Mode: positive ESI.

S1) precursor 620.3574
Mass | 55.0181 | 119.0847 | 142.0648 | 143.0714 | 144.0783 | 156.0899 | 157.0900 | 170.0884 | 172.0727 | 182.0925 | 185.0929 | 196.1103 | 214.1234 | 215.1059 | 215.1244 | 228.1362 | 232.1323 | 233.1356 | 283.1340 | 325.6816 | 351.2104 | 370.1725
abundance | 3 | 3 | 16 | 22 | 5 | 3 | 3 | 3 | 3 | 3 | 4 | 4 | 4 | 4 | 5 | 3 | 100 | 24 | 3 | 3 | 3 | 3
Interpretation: Best ion formula, uncertain: C37H50NO7+. It comes off at 9.6 min.
Annotated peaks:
  m/z 142.0648 C10H8N+
  m/z 214.1234 C14H16NO+
  m/z 232.1323 C14H18NO2+

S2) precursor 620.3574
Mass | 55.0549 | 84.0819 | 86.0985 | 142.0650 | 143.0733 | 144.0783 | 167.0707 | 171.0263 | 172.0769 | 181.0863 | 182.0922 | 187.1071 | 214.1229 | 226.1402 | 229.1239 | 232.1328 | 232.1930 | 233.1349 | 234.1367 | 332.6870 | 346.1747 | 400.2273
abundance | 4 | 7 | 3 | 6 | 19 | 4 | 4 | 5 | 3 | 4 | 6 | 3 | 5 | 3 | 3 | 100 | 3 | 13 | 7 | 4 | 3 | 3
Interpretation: Best ion formula, uncertain: C37H50NO7+. It comes off at 9.6 min.
Annotated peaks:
  m/z 142.0650 C10H8N+
  m/z 143.0733 C10H9N+•
  m/z 167.0707 C9H11O3+
  m/z 214.1229 C14H16NO+
  m/z 232.1328 C14H18NO2+

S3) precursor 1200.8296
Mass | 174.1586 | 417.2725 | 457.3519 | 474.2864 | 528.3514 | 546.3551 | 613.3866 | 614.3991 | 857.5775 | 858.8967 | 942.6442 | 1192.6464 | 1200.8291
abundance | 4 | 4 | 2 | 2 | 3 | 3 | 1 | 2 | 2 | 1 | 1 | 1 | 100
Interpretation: Likely formula C62H109N11O12 ([M+H]+, ion C62H110N11O12+). It comes off at 9.7 min.
Structure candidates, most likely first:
  CCC(=O)C=CCC(C)CC(NC(=O)C1CC(C)CN1C(=O)C=CC(C)CC)C(=O)NC(C(=O)NC(C)(C)C(=O)NC(CC(C)C)C(=O)NC(CC(C)C)C(=O)NC(C)(C)C(=O)NC(C)(C)C(=O)NCCC(=O)NC(C)CN(C)C)C(O)C(C)C as [M+H]+: 30%
  C=C(C)C1NC(=O)C(CC(C)C)N(C)C(=O)CN(C)C(=O)C(CC)NC(=O)C(C(O)C(C)CC=CC)N(C)C(=O)C(C(C)C)N(C)C(=O)C(CC(C)C)N(C)C(=O)C(CC(C)C)N(C)C(=O)C(C)NC(=O)C(C)NC(=O)C(CC(C)C)N(C)C1=O as [M+H]+: 7%
  Leucinostatin A, CCC(=O)CC(O)CC(C)CC(NC(=O)C1CC(C)CN1C(=O)C=CC(C)CC)C(=O)NC(C(=O)NC(C)(C)C(=O)NC(CC(C)C)C(=O)NC(CC(C)C)C(=O)NC(C)(C)C(=O)NC(C)(C)C(=O)NCCC(=O)NC(C)CN(C)C)C(O)C(C)C as [M+H-H2O]+: 7%
  CC=CCC(C)C(O)C1C(=O)NC(CC)C(=O)N(C)CC(=O)N(C)C(CC(C)C)C(=O)NC(C(C)C)C(=O)N(C)C(CC(C)C)C(=O)NC(C)C(=O)NC(C)C(=O)N(C)C(CC(C)C)C(=O)N(C)C(CC(C)C)C(=O)N(C)C(=C(C)C)C(=O)N1C as [M+H]+: 5%
  C=CC=CCC(C)C(O)C1C(=O)NC(CC)C(=O)N(C)CC(=O)N(C)C(CCC)C(=O)NC(C(C)C)C(=O)N(C)C(CC(C)C)C(=O)NC(C)C(=O)NC(C)C(=O)N(C)C(CC(C)C)C(=O)N(C)C(CC(C)C)C(=O)N(C)C(C(C)C)C(=O)N1C as [M+H]+: 4%
  none of these: 47%

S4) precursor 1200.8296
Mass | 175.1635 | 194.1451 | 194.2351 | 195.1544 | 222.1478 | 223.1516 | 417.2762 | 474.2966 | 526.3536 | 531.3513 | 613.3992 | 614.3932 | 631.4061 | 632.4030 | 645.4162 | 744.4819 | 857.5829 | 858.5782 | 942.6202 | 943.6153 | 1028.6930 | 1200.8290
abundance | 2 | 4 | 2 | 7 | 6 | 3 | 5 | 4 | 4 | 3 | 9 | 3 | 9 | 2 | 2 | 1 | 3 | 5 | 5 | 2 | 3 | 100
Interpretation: The ion is C62H110N11O12+. It comes off at 9.7 min.
Annotated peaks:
  m/z 222.1478 C13H20NO2+
  m/z 223.1516 C6H19N6O3+
  m/z 1200.8290 C62H110N11O12+ precursor
Structure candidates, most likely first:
  Leucinostatin A, CCC(=O)CC(O)CC(C)CC(NC(=O)C1CC(C)CN1C(=O)C=CC(C)CC)C(=O)NC(C(=O)NC(C)(C)C(=O)NC(CC(C)C)C(=O)NC(CC(C)C)C(=O)NC(C)(C)C(=O)NC(C)(C)C(=O)NCCC(=O)NC(C)CN(C)C)C(O)C(C)C as [M+H-H2O]+: 30%
  CCC(=O)C=CCC(C)CC(NC(=O)C1CC(C)CN1C(=O)C=CC(C)CC)C(=O)NC(C(=O)NC(C)(C)C(=O)NC(CC(C)C)C(=O)NC(CC(C)C)C(=O)NC(C)(C)C(=O)NC(C)(C)C(=O)NCCC(=O)NC(C)CN(C)C)C(O)C(C)C as [M+H]+: 15%
  none of these: 55%

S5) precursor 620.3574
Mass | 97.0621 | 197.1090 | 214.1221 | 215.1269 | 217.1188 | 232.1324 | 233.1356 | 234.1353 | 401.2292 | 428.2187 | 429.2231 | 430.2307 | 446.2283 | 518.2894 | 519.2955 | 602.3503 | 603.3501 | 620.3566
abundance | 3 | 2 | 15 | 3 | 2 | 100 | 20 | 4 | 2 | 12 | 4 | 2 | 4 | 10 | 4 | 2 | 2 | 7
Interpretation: Best ion formula, uncertain: C37H50NO7+. It comes off at 9.7 min.
Annotated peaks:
  m/z 214.1221 C14H16NO+
  m/z 232.1324 C14H18NO2+
  m/z 428.2187 C25H32O6+•
  m/z 518.2894 C32H40NO5+
  m/z 620.3566 C37H50NO7+ precursor

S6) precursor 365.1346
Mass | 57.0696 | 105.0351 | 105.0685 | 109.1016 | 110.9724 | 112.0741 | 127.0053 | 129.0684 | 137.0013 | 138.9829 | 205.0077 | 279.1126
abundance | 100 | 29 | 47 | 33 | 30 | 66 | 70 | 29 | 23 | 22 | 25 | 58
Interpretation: Small ions: 109.1016 C8H13+, 57.0696 C4H9+. It comes off at 9.7 min.

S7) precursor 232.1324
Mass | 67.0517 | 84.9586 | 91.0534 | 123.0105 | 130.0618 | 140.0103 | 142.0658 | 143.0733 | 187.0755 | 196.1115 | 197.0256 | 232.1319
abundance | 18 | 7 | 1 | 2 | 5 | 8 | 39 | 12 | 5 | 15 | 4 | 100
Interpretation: Best ion formula, uncertain: C14H18NO2+. It comes off at 9.7 min.
Annotated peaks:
  m/z 142.0658 C10H8N+ (C4H10O2 lost)
  m/z 143.0733 C10H9N+•
  m/z 187.0755 C12H11O2+ (C2H7N lost)
  m/z 196.1115 C14H14N+ (2 H2O lost)
  m/z 232.1319 C14H18NO2+ precursor

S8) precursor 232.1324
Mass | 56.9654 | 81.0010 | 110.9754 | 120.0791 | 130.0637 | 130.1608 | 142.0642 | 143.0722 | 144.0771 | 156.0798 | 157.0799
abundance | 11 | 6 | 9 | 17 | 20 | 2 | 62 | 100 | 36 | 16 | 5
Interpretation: Best ion formula, uncertain: C14H18NO2+. A better scan would help confirm this. It comes off at 9.7 min.
Annotated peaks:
  m/z 142.0642 C10H8N+ (C4H10O2 lost)
  m/z 143.0722 C10H9N+•
  m/z 156.0798 C11H10N+ (C3H8O2 lost)

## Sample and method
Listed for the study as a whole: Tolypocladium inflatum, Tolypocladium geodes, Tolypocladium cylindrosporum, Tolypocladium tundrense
Acquired on: 6545 Q-TOF LC/MS
Preparation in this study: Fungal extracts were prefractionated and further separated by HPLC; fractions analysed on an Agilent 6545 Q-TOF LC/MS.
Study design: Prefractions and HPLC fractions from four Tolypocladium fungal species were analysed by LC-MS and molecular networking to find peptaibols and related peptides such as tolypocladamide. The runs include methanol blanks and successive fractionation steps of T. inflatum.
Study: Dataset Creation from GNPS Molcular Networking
